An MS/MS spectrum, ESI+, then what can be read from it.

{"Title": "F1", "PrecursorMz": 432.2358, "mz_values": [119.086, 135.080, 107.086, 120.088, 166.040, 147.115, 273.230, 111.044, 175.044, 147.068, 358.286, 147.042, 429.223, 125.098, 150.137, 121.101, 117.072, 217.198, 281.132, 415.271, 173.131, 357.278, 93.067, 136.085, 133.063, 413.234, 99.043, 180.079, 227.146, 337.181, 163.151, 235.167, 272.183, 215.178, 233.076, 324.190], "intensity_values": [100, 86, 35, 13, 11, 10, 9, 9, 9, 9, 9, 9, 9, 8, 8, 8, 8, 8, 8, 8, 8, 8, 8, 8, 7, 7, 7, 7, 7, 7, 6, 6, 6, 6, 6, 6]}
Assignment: Tentative composition C24H34NO6+. tR 8.4 min.
Peaks: 337.181 = C22H25O3+ (loss of C2H9NO3) | 135.080 = C9H11O+ | 121.101 = C9H13+ | 119.086 = C9H11+ | 111.044 = C6H7O2+ | 107.086 = C8H11+ | 99.043 = C5H7O2+

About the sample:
Species: Homo sapiens
Acquired on: maXis
Study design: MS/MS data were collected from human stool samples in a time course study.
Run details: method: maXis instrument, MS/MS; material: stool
Dataset: Human Stool Study from Human Stool
Keywords: Human, Time Course, Stool
